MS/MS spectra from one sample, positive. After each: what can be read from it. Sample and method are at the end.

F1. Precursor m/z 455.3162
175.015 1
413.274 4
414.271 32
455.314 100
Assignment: Ion C27H44NaO4+, likely [M+Na]+ of C27H44O4; structure open. Another ion of the same compound would help confirm this. It comes off at 5.2 min.

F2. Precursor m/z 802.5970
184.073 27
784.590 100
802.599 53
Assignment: A weak lead: PC 36:2;O, C44H84NO9P, [M+H]+. It comes off at 5.3 min.
Annotated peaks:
  m/z 802.599 C44H85NO9P+ precursor
  m/z 784.590 C44H83NO8P+ (loss of H2O)
  m/z 184.073 C5H15NO4P+

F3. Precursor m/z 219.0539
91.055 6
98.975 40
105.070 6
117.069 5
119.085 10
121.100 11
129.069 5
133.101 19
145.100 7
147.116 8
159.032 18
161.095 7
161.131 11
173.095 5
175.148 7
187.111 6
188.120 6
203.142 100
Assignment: Precursor loses C2H4O2 to 159.032. It comes off at 5.3 min.

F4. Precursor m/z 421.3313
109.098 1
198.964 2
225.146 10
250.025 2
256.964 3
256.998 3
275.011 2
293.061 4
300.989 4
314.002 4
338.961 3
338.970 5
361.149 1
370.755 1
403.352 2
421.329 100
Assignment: The ion is C24H46NaO4+. Another ion of the same compound would help confirm this. It comes off at 5.5 min.

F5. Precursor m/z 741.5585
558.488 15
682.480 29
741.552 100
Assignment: Ion C39H79N2NaO7P+, likely [M+Na]+ of C39H79N2O7P; structure open. Likely class: Sphingolipids. It comes off at 5.7 min.
Annotated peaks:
  m/z 741.552 C39H79N2NaO7P+ precursor
  m/z 682.480 C36H70NNaO7P+ (loss of C3H9N)

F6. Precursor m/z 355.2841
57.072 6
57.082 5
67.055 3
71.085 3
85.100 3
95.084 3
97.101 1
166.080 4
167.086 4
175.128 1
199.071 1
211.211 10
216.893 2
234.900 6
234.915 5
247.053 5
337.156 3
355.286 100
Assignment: Low-mass fragments fit 97.101 C7H13+, 85.100 C6H13+, 71.085 C5H11+, 67.055 C5H7+. It comes off at 8.4 min.

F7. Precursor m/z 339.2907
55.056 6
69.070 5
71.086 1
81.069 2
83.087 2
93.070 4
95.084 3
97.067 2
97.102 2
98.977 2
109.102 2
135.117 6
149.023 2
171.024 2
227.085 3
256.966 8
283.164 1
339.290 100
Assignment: Ion C21H39O3+, likely [M+H]+ of C21H38O3; structure open. It comes off at 8.5 min.

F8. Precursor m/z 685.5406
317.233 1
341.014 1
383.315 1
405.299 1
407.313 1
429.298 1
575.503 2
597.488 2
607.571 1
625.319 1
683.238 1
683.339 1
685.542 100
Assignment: Best ion formula, uncertain: C41H74NaO6+. It comes off at 8.6 min.
Annotated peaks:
  m/z 685.542 C41H74NaO6+ precursor
  m/z 429.298 C25H42NaO4+
  m/z 317.233 C17H33O5+

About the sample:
Organism or sample type: Ovis aries
Treatment: gestational BPA
Dose: low
Material: plasma
Project: Metabolomics Workbench ST000686 - GNPS - Lipodomics and Gestational bisphenol A (BPA) exposure
